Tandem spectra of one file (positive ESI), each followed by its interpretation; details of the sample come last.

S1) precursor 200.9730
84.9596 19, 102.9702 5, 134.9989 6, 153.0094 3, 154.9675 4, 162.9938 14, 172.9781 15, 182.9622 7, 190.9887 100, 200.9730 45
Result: Probably not a sample metabolite as such: calcium adduct ion, CaC8H3NO3+. tR 0.5 min.

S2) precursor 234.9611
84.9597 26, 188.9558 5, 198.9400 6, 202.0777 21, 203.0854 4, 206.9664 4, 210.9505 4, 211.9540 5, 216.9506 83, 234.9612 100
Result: Reads as inorganic or metal-containing ion. tR 0.5 min.

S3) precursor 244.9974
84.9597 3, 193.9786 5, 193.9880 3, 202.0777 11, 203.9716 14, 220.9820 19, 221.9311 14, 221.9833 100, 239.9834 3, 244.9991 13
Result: Reads as inorganic or metal-containing ion. tR 0.5 min.

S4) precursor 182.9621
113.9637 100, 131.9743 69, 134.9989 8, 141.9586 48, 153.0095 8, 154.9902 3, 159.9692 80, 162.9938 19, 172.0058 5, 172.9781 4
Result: Reads as inorganic or metal-containing ion. tR 0.5 min.

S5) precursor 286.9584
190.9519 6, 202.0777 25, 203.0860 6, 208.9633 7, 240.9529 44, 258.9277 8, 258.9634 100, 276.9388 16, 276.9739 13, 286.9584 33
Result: Reads as inorganic or metal-containing ion. tR 0.5 min.

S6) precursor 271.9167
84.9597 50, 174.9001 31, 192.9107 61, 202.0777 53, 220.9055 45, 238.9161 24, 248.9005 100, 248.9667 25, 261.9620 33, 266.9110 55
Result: Reads as inorganic or metal-containing ion. tR 0.5 min.

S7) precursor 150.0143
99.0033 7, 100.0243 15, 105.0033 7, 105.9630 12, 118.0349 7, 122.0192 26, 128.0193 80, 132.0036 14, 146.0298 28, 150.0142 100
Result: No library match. No confident formula. Losses from the precursor: H2O to 132.0036, CO to 122.0192. tR 0.5 min.

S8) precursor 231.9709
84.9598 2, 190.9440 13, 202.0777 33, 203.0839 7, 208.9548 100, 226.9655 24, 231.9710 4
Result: Reads as inorganic or metal-containing ion. tR 0.5 min.

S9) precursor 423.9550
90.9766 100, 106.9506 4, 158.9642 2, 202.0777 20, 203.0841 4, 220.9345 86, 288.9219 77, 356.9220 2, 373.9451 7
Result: Reads as inorganic or metal-containing ion. tR 0.5 min.

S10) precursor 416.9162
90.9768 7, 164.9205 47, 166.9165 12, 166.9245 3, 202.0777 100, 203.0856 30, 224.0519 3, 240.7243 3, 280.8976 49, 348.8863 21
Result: Reads as inorganic or metal-containing ion. tR 0.5 min.

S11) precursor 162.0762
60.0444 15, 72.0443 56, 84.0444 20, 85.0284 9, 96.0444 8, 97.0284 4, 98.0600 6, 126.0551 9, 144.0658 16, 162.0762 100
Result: [M+H-H2O]+ of C6H13NO5; a weak lead is 2-amino-3,4,5,6-tetrahydroxyhexanal, NC(C=O)C(O)C(O)C(O)CO or something close to it. Likely class: Organooxygen compounds. tR 0.5 min.
Peak assignments: 162.0762: C6H12NO4+ (precursor); 144.0658: C6H10NO3+; 126.0551: C6H8NO2+; 98.0600: C5H8NO+; 97.0284: C5H5O2+; 96.0444: C5H6NO+; 85.0284: C4H5O2+; 84.0444: C4H6NO+; 72.0443: C3H6NO+; 60.0444: C2H6NO+
Candidates for C6H13NO5 [M+H-H2O]+, with the chance of each: Glucosamine, NC1C(O)OC(CO)C(O)C1O (0.30); 2-amino-3,4,5,6-tetrahydroxyhexanal, NC(C=O)C(O)C(O)C(O)CO (0.16); 3-amino-3-deoxy-glucopyranose, NC1C(O)C(O)OC(CO)C1O (0.06); 4-amino-2,3,5,6-tetrahydroxyhexanal, NC(C(O)CO)C(O)C(O)C=O (0.06); 4-deoxy-4-amino-beta-glucose, NC1C(CO)OC(O)C(O)C1O (0.04); not listed (0.38)

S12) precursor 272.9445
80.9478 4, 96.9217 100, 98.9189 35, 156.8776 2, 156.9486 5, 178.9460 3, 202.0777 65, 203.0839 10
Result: Reads as inorganic or metal-containing ion. tR 0.5 min.

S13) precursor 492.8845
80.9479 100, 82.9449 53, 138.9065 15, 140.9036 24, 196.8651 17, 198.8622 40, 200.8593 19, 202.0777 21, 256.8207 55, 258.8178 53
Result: Reads as inorganic or metal-containing ion. tR 0.5 min.

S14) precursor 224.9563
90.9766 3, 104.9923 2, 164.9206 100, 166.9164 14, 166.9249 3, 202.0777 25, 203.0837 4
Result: Reads as inorganic or metal-containing ion. tR 0.5 min.

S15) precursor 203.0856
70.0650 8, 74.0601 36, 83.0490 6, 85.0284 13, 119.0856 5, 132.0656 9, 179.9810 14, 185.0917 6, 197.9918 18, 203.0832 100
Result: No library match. No confident formula. Fragments with one fitting formula: 85.0284 C4H5O2+, 83.0490 C5H7O+, 74.0601 C3H8NO+, 70.0650 C4H8N+. Commonly read as 70.0650 (proline immonium), though other structures fit. tR 0.6 min.

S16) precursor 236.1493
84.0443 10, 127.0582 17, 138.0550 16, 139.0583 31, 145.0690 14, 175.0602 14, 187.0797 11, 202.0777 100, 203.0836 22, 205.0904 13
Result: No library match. No confident formula. tR 0.6 min.

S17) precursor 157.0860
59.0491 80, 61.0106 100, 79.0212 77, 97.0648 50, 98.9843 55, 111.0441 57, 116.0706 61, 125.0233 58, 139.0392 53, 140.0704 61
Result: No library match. No confident formula. Losses from the precursor: C2H6O to 111.0441, C2H4O2 to 97.0648. Fragments with one fitting formula: 116.0706 C5H10NO2+, 111.0441 C6H7O2+, 97.0648 C6H9O+, 59.0491 C3H7O+. tR 0.6 min.

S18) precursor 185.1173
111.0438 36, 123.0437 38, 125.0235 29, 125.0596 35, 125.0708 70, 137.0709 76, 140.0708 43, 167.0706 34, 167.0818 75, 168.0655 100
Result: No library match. No confident formula. Fragments with one fitting formula: 140.0708 C7H10NO2+, 125.0708 C6H9N2O+, 125.0596 C7H9O2+, 111.0438 C6H7O2+. tR 0.6 min.

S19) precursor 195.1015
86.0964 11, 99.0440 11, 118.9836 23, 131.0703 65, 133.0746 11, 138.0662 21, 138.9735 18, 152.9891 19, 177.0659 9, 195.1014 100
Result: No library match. No confident formula. Fragments with one fitting formula: 138.0662 C6H8N3O+, 99.0440 C5H7O2+, 86.0964 C5H12N+. Commonly read as 86.0964 (leucine or isoleucine immonium), though other structures fit. tR 0.6 min.

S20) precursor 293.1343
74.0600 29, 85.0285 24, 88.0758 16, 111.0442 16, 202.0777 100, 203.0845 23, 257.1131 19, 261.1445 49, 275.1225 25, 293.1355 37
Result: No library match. No confident formula. Losses from the precursor: 2 H2O to 257.1131. Fragments with one fitting formula: 111.0442 C6H7O2+, 88.0758 C4H10NO+, 85.0285 C4H5O2+, 74.0600 C3H8NO+. tR 0.6 min.

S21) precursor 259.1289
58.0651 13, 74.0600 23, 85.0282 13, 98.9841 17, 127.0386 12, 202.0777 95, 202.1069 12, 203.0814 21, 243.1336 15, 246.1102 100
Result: Best ion formula, uncertain: C11H19N2O5+. Some main peaks are unassigned, so the spectrum may be mixed. tR 0.6 min.

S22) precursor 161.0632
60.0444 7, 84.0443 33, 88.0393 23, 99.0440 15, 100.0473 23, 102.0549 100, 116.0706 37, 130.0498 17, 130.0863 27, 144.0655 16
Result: Best ion formula, uncertain: C7H13O2S+. The call may need more than this one scan. Some main peaks are unassigned, so the spectrum may be mixed. tR 0.6 min.

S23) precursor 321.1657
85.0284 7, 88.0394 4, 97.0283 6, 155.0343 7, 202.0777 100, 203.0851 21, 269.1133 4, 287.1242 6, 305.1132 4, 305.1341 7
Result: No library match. No confident formula. Fragments with one fitting formula: 155.0343 C7H7O4+, 97.0283 C5H5O2+, 85.0284 C4H5O2+. tR 0.6 min.

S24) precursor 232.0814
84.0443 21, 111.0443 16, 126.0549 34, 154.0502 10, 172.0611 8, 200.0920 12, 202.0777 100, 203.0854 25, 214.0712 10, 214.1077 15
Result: Best ion formula, uncertain: C9H14NO6+. tR 0.6 min.

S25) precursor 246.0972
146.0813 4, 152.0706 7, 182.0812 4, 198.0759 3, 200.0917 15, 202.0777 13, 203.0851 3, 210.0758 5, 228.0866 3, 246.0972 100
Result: Likely formula C10H15NO6 ([M+H]+, ion C10H16NO6+). tR 0.6 min.
Peak assignments: 246.0972: C10H16NO6+ (precursor); 228.0866: C10H14NO5+; 210.0758: C10H12NO4+; 200.0917: C9H14NO4+; 198.0759: C9H12NO4+; 182.0812: C9H12NO3+; 152.0706: C8H10NO2+; 146.0813: C6H12NO3+
Candidates for C10H15NO6 [M+H]+, with the chance of each: Mycosporine glycine, COC1=C(NCC(=O)O)CC(O)(CO)CC1=O (0.27); O=C(O)CCC(C(=O)O)N1CCCC1C(=O)O (0.03); not listed (0.70)

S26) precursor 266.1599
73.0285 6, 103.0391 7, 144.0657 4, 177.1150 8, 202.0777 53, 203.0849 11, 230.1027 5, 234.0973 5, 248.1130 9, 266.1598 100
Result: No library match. No confident formula. Fragments with one fitting formula: 103.0391 C4H7O3+, 73.0285 C3H5O2+. tR 0.6 min.

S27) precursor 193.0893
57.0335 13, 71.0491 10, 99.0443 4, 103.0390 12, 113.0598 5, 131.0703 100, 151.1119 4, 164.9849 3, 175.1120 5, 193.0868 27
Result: Likely formula C8H17O3S ([M]+, ion C8H17O3S+). tR 0.6 min.
Peak assignments: 131.0703: C6H11O3+; 113.0598: C6H9O2+; 103.0390: C4H7O3+; 71.0491: C4H7O+; 57.0335: C3H5O+
Candidates for C8H17O3S [M]+, with the chance of each: COC(=O)CC(O)CC[S+](C)C (in silico) (0.19); not listed (0.81)

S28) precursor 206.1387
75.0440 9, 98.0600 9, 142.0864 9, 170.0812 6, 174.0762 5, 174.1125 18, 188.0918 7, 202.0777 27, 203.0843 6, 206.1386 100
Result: Likely formula C9H19NO4 ([M+H]+, ion C9H20NO4+). tR 0.6 min.
Peak assignments: 206.1386: C9H20NO4+ (precursor); 174.1125: C8H16NO3+; 142.0864: C7H12NO2+; 98.0600: C5H8NO+; 75.0440: C3H7O2+

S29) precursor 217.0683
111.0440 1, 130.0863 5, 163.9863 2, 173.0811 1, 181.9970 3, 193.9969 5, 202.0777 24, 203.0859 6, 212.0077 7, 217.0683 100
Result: Best ion formula, uncertain: C7H14NaO6+. The call may need more than this one scan. tR 0.7 min.

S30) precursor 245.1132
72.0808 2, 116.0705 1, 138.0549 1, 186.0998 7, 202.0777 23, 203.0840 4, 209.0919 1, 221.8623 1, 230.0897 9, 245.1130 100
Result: The ion is C10H17N2O5+. Another ion of the same compound would help confirm this. tR 0.7 min.

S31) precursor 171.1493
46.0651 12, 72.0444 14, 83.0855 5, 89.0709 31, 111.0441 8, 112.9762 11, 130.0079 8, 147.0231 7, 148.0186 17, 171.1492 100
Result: Likely formula C9H18N2O ([M+H]+, ion C9H19N2O+). tR 0.7 min.
Peak assignments: 171.1492: C9H19N2O+ (precursor); 89.0709: C3H9N2O+; 83.0855: C6H11+; 72.0444: C3H6NO+; 46.0651: C2H8N+

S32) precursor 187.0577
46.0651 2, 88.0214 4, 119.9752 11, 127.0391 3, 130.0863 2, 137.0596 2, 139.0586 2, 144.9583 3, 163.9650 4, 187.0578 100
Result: Best ion formula, uncertain: C6H12NaO5+. This scan alone may not settle the call. tR 0.7 min.

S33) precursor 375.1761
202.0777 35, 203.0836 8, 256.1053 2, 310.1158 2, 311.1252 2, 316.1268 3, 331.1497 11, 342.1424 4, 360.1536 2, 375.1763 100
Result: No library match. Ranked ion formulas (unconfirmed): C16H27N2O8+ (64% of fragment height). tR 0.7 min.

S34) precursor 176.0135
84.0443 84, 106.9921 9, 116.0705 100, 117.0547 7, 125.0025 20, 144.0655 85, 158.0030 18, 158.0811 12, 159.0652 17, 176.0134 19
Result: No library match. No confident formula. Losses from the precursor: H2O to 158.0030. Fragments with one fitting formula: 84.0443 C4H6NO+. Commonly read as 84.0443 (glutamate or glutamine fragment), though other structures fit. tR 0.7 min.

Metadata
Listed for the study as a whole: Synechococcus, environmental samples
Mass spectrometer: Orbitrap Exploris 480
Study design: An interlaboratory ring trial of LC-MS/MS on dissolved organic matter (DOM) from seawater mixed with a Synechococcus algal extract at defined proportions. The design compares sample mixes of marine DOM and algal extract, with blanks and QC mixes, to test reproducibility across laboratories.
Sample: material: DOM extract with medium algal extract (15 ug); method: Pos mode, MS2, Orbitrap Exploris 480, C18
Title: DOM Interlab Ring Trial LCMS - Lab 26
Tags: LCMS, DOM, Algal, Interlab
